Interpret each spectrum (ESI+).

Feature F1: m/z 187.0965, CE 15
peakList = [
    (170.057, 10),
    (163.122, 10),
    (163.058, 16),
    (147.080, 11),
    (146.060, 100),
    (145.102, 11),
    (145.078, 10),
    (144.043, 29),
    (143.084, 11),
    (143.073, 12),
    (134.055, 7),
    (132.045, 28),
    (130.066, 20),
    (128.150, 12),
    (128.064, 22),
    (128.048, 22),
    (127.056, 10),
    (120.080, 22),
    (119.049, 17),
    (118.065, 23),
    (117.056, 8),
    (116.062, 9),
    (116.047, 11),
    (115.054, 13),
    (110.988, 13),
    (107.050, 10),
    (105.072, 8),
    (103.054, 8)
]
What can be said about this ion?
Small ions: 118.065 C8H8N+. Retention time: 133 s.

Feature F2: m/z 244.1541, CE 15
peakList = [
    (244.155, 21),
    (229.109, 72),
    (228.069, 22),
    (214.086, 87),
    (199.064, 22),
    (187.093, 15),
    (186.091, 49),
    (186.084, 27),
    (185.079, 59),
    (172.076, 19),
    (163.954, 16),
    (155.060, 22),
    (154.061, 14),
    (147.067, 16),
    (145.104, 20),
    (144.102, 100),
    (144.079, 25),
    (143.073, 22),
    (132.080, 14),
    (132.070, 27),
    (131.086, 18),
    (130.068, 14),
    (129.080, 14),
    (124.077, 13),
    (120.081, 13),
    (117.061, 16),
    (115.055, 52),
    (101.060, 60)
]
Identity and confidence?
Tentative composition C12H22NO4+. Retention time: 129 s.

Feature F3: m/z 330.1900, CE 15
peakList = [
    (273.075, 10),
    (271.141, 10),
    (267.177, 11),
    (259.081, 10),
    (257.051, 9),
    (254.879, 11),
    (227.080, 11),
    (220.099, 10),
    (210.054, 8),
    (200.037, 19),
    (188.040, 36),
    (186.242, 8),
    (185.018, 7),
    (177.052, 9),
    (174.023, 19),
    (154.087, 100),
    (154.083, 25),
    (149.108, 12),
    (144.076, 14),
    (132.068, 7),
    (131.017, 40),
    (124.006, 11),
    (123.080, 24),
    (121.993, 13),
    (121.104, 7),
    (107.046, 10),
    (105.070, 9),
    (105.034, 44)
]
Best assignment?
The ion is C16H28NO6+. A better scan would help confirm this. Some main peaks are unassigned, so the spectrum may be mixed. Retention time: 142 s.

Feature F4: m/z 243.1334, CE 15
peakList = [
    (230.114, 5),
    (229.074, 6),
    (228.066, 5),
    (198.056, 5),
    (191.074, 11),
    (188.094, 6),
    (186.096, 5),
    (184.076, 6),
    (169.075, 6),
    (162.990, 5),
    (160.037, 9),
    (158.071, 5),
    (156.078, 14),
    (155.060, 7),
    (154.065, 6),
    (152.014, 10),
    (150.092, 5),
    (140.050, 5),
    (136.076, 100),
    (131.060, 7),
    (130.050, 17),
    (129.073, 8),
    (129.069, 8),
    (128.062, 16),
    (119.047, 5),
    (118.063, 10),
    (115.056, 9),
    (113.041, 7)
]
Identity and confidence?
Likely formula C11H18N2O4 ([M+H]+, ion C11H19N2O4+). A better scan would help confirm this. Retention time: 142 s.
Assigned peaks: 155.060: C10H7N2+ (loss of CH12O4); 154.065: C11H8N+ (loss of H11NO4); 150.092: C9H12NO+ (loss of C2H7NO3); 140.050: C10H6N+; 136.076: C8H10NO+; 131.060: C8H7N2+; 130.050: C5H8NO3+; 129.069: C10H9+; 115.056: C9H7+
Structure candidates for C11H18N2O4 [M+H]+, most likely first: C=CCCCC(=O)NC(CCC(N)=O)C(=O)O (in silico), p=15%; other, p=85%

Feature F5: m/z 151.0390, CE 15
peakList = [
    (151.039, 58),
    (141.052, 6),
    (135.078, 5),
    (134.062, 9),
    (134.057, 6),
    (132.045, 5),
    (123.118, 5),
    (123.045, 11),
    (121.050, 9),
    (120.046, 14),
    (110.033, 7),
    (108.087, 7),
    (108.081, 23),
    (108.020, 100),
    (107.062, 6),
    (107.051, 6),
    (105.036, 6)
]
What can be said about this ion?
Tentative composition C8H7O3+. Retention time: 126 s.
Assigned peaks: 151.039: C8H7O3+ (precursor); 123.045: C7H7O2+ (loss of CO); 107.051: C7H7O+ (loss of CO2)
Structure candidates for C8H6O3 [M+H]+, most likely first: 3-but-3-yn-2-yl-4-hydroxycyclobut-3-ene-1,2-dione, C#CC(C)c1c(O)c(=O)c1=O, p=14%; 2-methoxy-6-oxabicyclo[3.2.1]octa-1,3,5(8)-trien-7-one, COc1ccc2cc1C(=O)O2, p=8%; 4-(hydroxymethylidene)-2-methoxycyclohex-2-en-5-yn-1-one, COC1=CC(=CO)C#CC1=O, p=8%; 3-acetylcyclohexa-3,5-diene-1,2-dione, CC(=O)C1=CC=CC(=O)C1=O, p=7%; other, p=63%

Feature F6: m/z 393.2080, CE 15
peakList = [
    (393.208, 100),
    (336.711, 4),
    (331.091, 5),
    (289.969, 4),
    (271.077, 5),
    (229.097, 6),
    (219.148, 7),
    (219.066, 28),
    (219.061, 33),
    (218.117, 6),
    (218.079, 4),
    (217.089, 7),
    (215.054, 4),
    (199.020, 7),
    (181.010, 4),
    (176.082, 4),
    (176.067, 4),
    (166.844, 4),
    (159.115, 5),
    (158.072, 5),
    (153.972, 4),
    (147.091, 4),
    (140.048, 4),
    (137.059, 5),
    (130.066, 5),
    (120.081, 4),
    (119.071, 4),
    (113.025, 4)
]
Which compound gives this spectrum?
Small ions: 130.066 C9H8N+, 120.081 C8H10N+, 113.025 C5H5O3+. Retention time: 137 s.

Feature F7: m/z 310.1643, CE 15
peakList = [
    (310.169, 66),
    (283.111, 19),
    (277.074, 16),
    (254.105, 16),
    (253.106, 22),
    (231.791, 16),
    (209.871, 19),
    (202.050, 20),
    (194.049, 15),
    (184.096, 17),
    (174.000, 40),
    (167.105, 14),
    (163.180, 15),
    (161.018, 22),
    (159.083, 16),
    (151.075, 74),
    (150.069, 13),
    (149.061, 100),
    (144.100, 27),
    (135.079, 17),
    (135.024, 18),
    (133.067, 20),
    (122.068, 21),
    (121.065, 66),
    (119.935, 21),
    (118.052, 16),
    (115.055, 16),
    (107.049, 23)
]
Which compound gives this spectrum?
The ion is C16H24NO5+. A better scan would help confirm this. Retention time: 137 s.

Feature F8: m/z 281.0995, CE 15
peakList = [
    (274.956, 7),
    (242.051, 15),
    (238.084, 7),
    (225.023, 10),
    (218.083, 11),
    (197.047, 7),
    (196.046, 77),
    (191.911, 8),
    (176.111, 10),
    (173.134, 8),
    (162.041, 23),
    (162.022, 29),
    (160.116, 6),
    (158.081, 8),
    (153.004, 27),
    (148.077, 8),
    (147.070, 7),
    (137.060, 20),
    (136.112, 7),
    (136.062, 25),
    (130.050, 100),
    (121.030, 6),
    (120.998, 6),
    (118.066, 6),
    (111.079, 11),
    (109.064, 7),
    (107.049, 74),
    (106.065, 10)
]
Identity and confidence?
Likely formula C10H12N6O4 ([M+H]+, ion C10H13N6O4+). A better scan would help confirm this. Retention time: 121 s.
Assigned peaks: 196.046: C6H6N5O3+ (loss of C4H7NO); 162.041: C6H4N5O+; 158.081: C7H12NO3+; 153.004: C4HN4O3+; 130.050: C5H8NO3+; 106.065: C7H8N+
Structure candidates for C10H12N6O4 [M+H]+, most likely first: 3-hydroxy-2-(7H-purin-6-ylcarbamoylamino)butanoic acid, CC(O)C(NC(=O)Nc1ncnc2nc[nH]c12)C(=O)O, p=15%; other, p=85%

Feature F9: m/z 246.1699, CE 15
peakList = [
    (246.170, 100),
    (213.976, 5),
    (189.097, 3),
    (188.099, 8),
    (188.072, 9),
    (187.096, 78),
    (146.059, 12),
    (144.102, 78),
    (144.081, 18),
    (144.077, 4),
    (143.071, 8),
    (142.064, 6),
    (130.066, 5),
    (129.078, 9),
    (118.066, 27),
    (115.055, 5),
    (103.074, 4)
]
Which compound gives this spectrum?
Tentative composition C12H24NO4+. Retention time: 132 s.
Assigned peaks: 246.170: C12H24NO4+ (precursor); 187.096: C9H15O4+ (loss of C3H9N); 144.102: C7H14NO2+; 144.081: C10H10N+; 143.071: C7H11O3+; 130.066: C9H8N+; 118.066: C8H8N+; 115.055: C9H7+; 103.074: C5H11O2+

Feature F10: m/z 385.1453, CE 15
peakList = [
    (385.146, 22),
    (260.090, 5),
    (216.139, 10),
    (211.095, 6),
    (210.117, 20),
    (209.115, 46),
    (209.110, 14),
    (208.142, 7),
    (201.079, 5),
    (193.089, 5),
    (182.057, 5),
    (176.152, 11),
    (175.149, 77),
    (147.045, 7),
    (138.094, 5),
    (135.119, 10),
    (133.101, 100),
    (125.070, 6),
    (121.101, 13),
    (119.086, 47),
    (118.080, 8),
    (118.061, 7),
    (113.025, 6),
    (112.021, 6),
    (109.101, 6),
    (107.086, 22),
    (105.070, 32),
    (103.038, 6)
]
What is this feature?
Tentative composition C16H26NaO9+. A better scan would help confirm this. Retention time: 138 s.
Assigned peaks: 385.146: C16H26NaO9+ (precursor); 209.115: C10H18NaO3+; 175.149: C13H19+; 147.045: C9H7O2+; 133.101: C10H13+; 121.101: C9H13+; 119.086: C9H11+; 109.101: C8H13+; 107.086: C8H11+; 105.070: C8H9+; 103.038: C4H7O3+

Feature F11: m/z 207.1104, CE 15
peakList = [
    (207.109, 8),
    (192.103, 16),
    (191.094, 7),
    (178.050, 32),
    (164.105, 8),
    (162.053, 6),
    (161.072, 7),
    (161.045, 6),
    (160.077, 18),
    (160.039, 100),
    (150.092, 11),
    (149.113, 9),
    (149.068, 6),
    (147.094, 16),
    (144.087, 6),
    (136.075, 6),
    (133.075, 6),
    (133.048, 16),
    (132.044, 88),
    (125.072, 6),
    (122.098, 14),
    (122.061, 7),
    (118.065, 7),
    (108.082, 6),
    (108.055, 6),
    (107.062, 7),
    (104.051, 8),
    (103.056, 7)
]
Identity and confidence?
The ion is C9H16N2NaO2+. This ion alone may not settle the call. Some main peaks are unassigned, so the spectrum may be mixed. Retention time: 120 s.

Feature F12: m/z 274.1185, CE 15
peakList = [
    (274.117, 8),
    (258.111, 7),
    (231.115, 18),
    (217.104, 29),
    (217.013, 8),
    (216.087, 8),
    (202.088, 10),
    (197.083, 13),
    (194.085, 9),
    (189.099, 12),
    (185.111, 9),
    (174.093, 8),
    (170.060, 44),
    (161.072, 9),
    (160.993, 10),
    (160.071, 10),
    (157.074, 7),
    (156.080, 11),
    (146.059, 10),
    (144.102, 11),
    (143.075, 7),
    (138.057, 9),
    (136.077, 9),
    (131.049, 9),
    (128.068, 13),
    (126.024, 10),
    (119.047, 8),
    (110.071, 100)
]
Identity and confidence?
Likely formula C14H15N3O3 ([M+H]+, ion C14H16N3O3+). A better scan would help confirm this. Retention time: 121 s.
Assigned peaks: 274.117: C14H16N3O3+ (precursor); 231.115: C13H15N2O2+ (loss of HNCO); 170.060: C11H8NO+; 161.072: C9H9N2O+; 160.071: C5H10N3O3+; 156.080: C11H10N+; 136.077: C8H10NO+; 131.049: C9H7O+; 110.071: C5H8N3+
Structure candidates for C14H15N3O3 [M+H]+, most likely first: O=C(Cc1ccccc1)NC(Cc1cnc[nH]1)C(=O)O, p=45%; other, p=55%

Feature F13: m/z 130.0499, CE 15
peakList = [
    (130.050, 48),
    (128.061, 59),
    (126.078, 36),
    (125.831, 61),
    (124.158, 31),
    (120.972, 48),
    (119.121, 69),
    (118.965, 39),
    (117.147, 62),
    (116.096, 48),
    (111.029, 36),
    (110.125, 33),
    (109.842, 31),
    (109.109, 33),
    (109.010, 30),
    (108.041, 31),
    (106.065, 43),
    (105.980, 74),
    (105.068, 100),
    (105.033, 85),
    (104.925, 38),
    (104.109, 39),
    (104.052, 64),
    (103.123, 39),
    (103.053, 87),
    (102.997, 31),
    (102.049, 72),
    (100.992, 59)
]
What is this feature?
Tentative composition C5H8NO3+. Possibly formed in the source. Some main peaks are unassigned, so the spectrum may be mixed. Retention time: 140 s.

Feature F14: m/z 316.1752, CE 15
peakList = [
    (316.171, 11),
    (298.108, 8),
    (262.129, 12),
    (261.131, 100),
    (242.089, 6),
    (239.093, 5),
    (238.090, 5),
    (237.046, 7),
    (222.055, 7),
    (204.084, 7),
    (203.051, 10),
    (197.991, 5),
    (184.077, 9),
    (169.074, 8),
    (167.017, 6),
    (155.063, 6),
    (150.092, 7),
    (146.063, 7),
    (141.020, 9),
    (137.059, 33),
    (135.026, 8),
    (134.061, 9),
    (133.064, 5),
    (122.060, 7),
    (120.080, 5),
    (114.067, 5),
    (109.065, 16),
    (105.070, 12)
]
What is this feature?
Tentative composition C15H26NO6+. A better scan would help confirm this. Retention time: 126 s.

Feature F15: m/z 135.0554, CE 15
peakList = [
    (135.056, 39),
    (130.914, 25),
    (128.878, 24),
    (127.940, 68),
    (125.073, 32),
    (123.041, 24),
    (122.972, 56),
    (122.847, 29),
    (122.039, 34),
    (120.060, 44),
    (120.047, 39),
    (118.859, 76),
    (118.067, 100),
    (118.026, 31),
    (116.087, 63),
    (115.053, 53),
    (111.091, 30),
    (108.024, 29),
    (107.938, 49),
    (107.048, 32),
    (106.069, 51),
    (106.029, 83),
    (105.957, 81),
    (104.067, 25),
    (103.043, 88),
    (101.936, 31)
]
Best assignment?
The ion is C7H7N2O+. A better scan would help confirm this. Some main peaks are unassigned, so the spectrum may be mixed. Retention time: 128 s.

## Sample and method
MS platform: Waters SYNAPT G2-S
